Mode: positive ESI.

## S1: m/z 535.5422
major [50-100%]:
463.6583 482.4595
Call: Likely inorganic or metal-containing ion. A better scan would help confirm this. RT = 67.5 min

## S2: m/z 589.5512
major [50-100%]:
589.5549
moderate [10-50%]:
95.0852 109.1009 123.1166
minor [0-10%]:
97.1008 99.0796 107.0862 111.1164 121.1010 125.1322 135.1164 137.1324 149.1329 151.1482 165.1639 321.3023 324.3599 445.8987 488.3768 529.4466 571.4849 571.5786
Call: Formula candidates: C39H73O3+, score 0.61. Under C39H73O3+: fragment formulas: 165.1639 C12H21+, 151.1482 C11H19+, 149.1329 C11H17+, 137.1324 C10H17+, 135.1164 C10H15+, 125.1322 C9H17+, 123.1166 C9H15+, 121.1010 C9H13+, 111.1164 C8H15+, 109.1009 C8H13+, 107.0862 C8H11+, 99.0796 C6H11O+, 97.1008 C7H13+, 95.0852 C7H11+. RT = 68.3 min

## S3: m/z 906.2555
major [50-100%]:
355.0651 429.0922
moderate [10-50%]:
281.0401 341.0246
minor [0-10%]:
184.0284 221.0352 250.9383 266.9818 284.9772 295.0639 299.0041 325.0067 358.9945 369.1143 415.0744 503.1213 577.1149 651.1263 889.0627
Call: Likely siloxane background ion. A better scan would help confirm this. RT = 66.4 min

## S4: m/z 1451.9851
major [50-100%]:
274.9688 [C3H10NaO9P2+]
moderate [10-50%]:
256.9584 [C3H8NaO8P2+] 575.5027 576.5062 603.5335 604.5370
minor [0-10%]:
95.0852 [C7H11+] 97.1008 109.1009 121.1010 135.1167 176.9922 195.0027 237.2211 265.2524 [C18H33O+] 275.9722 577.5168 595.2411 601.5190 602.5195 849.4641 877.4943
Call: C79H146NaO17P2+; most likely C79H146O17P2 as [M+Na]+. No structure assigned. Class: Glycerophospholipids. RT = 66.7 min

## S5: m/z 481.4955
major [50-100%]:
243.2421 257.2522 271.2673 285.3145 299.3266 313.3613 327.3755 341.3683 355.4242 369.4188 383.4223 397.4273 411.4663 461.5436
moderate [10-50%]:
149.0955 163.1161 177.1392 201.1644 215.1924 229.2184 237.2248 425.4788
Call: Tentative composition C32H65O2+. A better scan would help confirm this. Some main peaks are unassigned, so the spectrum may be mixed. RT = 67.5 min

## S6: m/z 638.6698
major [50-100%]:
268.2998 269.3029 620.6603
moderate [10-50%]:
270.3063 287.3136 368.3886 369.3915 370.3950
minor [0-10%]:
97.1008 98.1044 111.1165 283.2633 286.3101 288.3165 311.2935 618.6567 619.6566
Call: Tentative composition C42H86NO2+. The selected precursor is its M+2 isotope peak. RT = 67.1 min

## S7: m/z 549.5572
major [50-100%]:
495.5129 [C33H67O2+]
moderate [10-50%]:
95.0852 [C7H11+] 97.1009 [C7H13+] 109.1011 [C8H13+] 111.1164 [C8H15+] 298.3101
minor [0-10%]:
123.1169 [C9H15+] 139.1122 [C9H15O+] 149.1328 [C11H17+] 153.1268 [C10H17O+] 163.1488 [C12H19+] 310.3113 324.3254 475.4852 [C33H63O+] 477.5043 [C33H65O+] 520.5803
Call: Tentative composition C37H73O2+. RT = 68.2 min

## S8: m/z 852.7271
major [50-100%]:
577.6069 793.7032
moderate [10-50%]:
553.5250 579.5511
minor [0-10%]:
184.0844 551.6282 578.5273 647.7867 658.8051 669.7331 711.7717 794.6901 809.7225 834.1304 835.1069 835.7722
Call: Tentative composition C51H98NO8+. A better scan would help confirm this. Some main peaks are unassigned, so the spectrum may be mixed. RT = 67.1 min

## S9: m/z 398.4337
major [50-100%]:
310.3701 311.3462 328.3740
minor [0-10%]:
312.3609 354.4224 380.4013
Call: Ion formula C26H56NO+; adduct and structure open. A better scan would help confirm this. Some main peaks are unassigned, so the spectrum may be mixed. RT = 66.5 min

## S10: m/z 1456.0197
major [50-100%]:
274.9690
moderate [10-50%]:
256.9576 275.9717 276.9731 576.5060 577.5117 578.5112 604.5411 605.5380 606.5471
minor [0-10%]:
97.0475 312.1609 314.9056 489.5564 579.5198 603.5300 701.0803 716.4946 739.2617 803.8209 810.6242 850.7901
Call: Tentative composition C81H149O17P2+. This ion alone may not settle the call. RT = 66.9 min

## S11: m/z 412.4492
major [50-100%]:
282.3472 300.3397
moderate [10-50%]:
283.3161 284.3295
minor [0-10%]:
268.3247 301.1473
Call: Ion formula C27H58NO+; adduct and structure open. A better scan would help confirm this. RT = 66.9 min

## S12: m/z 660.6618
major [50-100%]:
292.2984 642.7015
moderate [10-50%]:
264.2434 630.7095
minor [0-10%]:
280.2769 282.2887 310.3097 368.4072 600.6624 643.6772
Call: Tentative composition C44H86NO2+. RT = 67.1 min

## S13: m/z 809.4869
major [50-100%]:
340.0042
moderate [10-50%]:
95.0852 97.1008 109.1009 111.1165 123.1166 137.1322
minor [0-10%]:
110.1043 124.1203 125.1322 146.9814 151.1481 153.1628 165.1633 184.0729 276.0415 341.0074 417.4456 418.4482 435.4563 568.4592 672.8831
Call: Low-mass fragments fit 151.1481 C11H19+, 137.1322 C10H17+, 125.1322 C9H17+, 123.1166 C9H15+, 111.1165 C8H15+, 109.1009 C8H13+, 97.1008 C7H13+, 95.0852 C7H11+. RT = 67.4 min

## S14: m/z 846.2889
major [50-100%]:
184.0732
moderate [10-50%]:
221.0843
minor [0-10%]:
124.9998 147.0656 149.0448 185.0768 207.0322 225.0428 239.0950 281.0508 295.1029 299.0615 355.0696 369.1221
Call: Likely siloxane background ion. A better scan would help confirm this. RT = 66.6 min

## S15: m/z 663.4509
major [50-100%]:
607.3895 [C38H56O4P+]
moderate [10-50%]:
551.3647 [C35H52O3P+]
minor [0-10%]:
495.2938 608.0145 644.7327 645.6829
Call: Tentative composition C42H64O4P+. Class: Organic phosphoric acids and derivatives. RT = 66.5 min.
Chance of each structure for C42H63O4P [M+H]+: Tris(2,4-di-tert-butylphenyl)phosphate, CC(C)(C)c1ccc(OP(=O)(Oc2ccc(C(C)(C)C)cc2C(C)(C)C)Oc2ccc(C(C)(C)C)cc2C(C)(C)C)c(C(C)(C)C)c1: 0.11 | something else: 0.89

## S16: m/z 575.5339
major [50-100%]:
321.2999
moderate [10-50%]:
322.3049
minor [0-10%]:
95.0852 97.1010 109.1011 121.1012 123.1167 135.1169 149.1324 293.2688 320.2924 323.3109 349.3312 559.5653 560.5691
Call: Tentative composition C36H72NaO3+. This ion alone may not settle the call. RT = 67.6 min

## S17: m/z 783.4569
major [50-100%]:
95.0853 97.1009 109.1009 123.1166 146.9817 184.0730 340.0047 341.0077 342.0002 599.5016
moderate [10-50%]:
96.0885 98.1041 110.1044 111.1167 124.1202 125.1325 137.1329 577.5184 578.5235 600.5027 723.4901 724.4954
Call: Low-mass fragments fit 137.1329 C10H17+, 125.1325 C9H17+, 123.1166 C9H15+, 111.1167 C8H15+, 109.1009 C8H13+, 97.1009 C7H13+, 95.0853 C7H11+. RT = 66.0 min

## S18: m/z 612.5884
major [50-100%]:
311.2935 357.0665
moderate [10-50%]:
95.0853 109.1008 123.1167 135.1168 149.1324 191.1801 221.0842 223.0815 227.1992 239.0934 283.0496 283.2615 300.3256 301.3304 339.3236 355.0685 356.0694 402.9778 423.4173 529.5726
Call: C38H78NO4+; most likely C38H74O4 as [M+NH4]+. No structure assigned. RT = 68.0 min

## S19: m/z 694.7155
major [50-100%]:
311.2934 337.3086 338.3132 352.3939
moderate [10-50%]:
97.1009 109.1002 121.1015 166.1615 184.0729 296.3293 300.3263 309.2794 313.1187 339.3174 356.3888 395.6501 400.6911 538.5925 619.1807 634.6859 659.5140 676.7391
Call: Low-mass fragments fit 121.1015 C9H13+, 97.1009 C7H13+. RT = 67.2 min

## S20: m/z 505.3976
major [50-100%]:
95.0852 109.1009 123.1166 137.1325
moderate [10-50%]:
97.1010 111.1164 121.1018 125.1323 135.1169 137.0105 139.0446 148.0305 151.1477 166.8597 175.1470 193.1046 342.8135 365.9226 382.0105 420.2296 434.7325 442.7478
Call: Low-mass fragments fit 151.1477 C11H19+, 137.1325 C10H17+, 135.1169 C10H15+, 125.1323 C9H17+, 123.1166 C9H15+, 111.1164 C8H15+, 109.1009 C8H13+, 97.1010 C7H13+, 95.0852 C7H11+. Formula candidates: C30H53N2O4+, score 0.43. RT = 68.1 min

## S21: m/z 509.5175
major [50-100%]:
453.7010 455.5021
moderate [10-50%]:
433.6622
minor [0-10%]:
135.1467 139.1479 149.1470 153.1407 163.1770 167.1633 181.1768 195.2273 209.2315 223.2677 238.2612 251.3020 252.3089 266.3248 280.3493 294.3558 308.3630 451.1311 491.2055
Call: Likely inorganic or metal-containing ion. A better scan would help confirm this. RT = 65.9 min

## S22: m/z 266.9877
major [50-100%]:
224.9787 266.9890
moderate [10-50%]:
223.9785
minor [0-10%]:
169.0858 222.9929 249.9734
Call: Likely inorganic or metal-containing ion. RT = 67.9 min

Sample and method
Species: Homo sapiens
Mass spectrometer: LTQ Orbitrap Velos
Study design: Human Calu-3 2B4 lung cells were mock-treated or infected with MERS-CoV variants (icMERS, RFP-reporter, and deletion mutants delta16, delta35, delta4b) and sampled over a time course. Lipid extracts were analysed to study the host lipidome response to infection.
Sample: method: lipidomics, positive mode; time: 18 hours; material: Calu-3 2B4 cells; treatment: icMERS-CoV infection
Dataset: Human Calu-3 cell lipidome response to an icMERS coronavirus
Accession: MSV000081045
